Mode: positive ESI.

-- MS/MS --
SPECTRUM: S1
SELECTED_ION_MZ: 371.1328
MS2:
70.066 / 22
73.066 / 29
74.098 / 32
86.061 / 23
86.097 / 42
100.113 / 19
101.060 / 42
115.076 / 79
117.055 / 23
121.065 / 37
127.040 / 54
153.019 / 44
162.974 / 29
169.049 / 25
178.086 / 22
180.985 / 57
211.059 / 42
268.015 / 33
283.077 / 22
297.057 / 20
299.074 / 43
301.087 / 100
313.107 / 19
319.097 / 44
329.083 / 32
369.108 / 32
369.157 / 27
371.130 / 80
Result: Fragments with one fitting formula: 127.040 C6H7O3+, 115.076 C6H11O2+, 101.060 C5H9O2+. tR 223 s.

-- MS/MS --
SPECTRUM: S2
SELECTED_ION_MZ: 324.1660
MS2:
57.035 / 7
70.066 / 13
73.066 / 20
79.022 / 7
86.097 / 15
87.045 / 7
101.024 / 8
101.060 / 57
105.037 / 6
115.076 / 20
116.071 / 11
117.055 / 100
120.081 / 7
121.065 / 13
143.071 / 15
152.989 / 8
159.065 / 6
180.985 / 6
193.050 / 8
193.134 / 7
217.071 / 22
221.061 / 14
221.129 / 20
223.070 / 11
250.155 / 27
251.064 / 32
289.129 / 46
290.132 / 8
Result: Tentative formulas, best first: C13H26NO8+, score 0.25. Fragments with one fitting formula: 117.055 C5H9O3+, 115.076 C6H11O2+, 101.060 C5H9O2+. tR 217 s.

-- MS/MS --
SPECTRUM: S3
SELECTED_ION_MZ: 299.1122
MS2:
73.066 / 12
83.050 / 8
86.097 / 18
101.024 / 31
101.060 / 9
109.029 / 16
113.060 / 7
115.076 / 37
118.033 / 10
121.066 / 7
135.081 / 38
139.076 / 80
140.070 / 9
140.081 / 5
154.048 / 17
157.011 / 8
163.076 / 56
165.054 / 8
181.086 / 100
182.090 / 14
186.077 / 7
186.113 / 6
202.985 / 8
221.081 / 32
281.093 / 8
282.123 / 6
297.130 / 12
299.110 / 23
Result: Fragments with one fitting formula: 135.081 C9H11O+, 115.076 C6H11O2+, 101.024 C4H5O3+. tR 224 s.

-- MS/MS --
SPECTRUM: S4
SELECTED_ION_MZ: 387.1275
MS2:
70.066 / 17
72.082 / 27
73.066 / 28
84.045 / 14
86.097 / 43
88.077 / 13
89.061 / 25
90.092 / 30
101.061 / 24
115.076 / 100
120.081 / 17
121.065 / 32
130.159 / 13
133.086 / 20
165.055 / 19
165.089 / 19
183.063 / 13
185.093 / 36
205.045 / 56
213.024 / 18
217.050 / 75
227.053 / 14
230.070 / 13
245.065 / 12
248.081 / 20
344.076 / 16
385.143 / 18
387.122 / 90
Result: Fragments with one fitting formula: 121.065 C8H9O+, 115.076 C6H11O2+, 86.097 C5H12N+. tR 221 s.

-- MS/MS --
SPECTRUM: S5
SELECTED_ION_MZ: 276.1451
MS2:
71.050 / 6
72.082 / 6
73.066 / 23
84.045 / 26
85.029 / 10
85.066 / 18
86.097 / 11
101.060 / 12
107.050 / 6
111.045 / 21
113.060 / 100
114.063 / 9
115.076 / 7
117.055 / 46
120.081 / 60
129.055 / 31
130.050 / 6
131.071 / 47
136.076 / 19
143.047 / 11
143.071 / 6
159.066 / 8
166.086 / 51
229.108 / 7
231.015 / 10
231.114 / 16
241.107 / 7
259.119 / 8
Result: Ion formula probably C12H22NO6+. tR 217 s.

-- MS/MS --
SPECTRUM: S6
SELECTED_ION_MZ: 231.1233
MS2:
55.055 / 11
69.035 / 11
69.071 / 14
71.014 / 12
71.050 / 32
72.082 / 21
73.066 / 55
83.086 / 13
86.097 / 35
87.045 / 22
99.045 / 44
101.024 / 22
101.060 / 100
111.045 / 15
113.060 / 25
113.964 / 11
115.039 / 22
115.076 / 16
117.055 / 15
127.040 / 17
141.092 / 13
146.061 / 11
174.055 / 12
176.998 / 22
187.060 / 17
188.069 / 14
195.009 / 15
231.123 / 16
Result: Losses from the precursor: C6H10O5 to 69.071. Fragments with one fitting formula: 101.060 C5H9O2+, 99.045 C5H7O2+, 86.097 C5H12N+. tR 222 s.

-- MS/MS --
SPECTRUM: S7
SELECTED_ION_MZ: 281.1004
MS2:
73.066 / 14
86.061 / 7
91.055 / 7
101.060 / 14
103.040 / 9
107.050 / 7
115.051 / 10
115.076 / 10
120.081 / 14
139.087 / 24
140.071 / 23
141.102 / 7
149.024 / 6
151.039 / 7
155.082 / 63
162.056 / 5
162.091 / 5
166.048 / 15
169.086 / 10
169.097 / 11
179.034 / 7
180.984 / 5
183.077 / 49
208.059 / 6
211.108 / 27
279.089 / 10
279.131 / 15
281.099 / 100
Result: Fragments with one fitting formula: 140.071 C7H10NO2+, 139.087 C7H11N2O+, 120.081 C8H10N+. tR 218 s.

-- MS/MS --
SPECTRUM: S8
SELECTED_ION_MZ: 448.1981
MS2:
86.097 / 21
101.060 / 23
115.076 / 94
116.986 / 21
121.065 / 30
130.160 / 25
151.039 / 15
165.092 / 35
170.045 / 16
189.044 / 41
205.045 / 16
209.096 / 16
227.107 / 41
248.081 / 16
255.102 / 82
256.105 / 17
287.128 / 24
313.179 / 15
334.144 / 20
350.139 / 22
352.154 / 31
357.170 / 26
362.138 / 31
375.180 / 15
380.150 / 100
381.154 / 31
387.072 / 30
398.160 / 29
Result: C23H30NO8+; most likely C23H29NO8 as [M+H]+. No structure assigned. A better scan would help confirm this. tR 220 s.

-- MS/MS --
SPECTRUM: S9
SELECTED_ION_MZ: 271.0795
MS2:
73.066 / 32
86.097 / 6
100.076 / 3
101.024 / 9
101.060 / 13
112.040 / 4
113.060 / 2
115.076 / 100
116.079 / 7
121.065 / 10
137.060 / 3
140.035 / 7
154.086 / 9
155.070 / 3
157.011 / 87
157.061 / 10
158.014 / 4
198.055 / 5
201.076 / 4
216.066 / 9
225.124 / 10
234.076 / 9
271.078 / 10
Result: Fragments with one fitting formula: 115.076 C6H11O2+, 101.060 C5H9O2+, 73.066 C4H9O+. tR 219 s.

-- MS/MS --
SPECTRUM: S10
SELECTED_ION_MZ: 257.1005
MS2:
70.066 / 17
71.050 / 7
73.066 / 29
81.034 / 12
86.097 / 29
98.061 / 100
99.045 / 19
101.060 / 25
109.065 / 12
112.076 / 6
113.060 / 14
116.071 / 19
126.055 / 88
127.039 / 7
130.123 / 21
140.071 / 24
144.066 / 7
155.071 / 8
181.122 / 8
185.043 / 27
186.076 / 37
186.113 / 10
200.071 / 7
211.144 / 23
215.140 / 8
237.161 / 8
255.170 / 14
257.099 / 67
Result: Fragments with one fitting formula: 126.055 C6H8NO2+, 98.061 C5H8NO+, 86.097 C5H12N+. tR 221 s.

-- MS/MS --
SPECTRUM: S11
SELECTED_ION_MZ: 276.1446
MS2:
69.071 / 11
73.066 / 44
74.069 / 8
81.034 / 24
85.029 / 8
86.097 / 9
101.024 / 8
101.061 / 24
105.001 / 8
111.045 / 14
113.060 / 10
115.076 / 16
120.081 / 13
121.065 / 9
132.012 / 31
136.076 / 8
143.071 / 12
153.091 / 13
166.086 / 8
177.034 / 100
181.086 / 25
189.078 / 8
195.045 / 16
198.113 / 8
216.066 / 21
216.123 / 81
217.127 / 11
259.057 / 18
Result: Losses from the precursor: C2H4O2 to 216.123, C8H13NO5 to 73.066. Fragments with one fitting formula: 115.076 C6H11O2+, 101.061 C5H9O2+, 81.034 C5H5O+. tR 232 s.

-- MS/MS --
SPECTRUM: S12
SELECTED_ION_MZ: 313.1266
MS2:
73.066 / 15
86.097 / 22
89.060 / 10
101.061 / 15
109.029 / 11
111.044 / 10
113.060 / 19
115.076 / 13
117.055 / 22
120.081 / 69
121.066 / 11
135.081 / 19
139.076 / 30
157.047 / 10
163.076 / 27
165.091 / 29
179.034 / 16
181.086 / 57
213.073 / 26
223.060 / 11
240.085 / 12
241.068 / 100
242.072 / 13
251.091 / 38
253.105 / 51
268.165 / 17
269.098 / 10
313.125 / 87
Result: Losses from the precursor: C5H8O4 to 181.086. Fragments with one fitting formula: 120.081 C8H10N+, 117.055 C5H9O3+, 86.097 C5H12N+. tR 217 s.

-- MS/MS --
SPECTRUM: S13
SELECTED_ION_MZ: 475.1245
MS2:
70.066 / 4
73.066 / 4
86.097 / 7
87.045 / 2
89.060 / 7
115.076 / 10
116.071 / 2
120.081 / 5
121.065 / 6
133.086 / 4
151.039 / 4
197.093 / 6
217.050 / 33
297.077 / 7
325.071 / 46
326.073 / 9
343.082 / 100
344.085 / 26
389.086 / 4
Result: Fragments with one fitting formula: 115.076 C6H11O2+, 89.060 C4H9O2+, 86.097 C5H12N+. tR 233 s.

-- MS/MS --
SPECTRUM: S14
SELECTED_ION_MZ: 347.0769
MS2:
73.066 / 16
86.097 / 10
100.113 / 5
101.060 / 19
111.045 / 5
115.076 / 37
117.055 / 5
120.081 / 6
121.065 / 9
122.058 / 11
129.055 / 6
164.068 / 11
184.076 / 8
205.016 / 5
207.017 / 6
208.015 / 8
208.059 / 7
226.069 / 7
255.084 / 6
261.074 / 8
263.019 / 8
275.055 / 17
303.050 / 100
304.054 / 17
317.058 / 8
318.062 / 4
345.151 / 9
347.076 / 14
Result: Fragments with one fitting formula: 115.076 C6H11O2+, 101.060 C5H9O2+, 86.097 C5H12N+. tR 222 s.

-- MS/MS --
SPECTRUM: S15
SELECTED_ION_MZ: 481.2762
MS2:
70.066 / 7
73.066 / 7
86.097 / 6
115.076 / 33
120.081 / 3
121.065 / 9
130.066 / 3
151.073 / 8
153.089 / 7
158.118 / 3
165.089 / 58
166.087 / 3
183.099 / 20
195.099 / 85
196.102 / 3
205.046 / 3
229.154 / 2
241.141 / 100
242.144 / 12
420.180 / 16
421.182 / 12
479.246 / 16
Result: Possibly a dimer of the ion at 241.141. Fragments with one fitting formula: 121.065 C8H9O+, 115.076 C6H11O2+, 73.066 C4H9O+. tR 221 s.

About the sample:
Species: Fusarium fujikuroi
Mass spectrometer: Q Exactive
Treatment: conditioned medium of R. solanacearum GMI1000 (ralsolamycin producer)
Material: culture extract
Medium: low-nitrogen ICI medium (6 mM NH4NO3)
Title: Fusarium
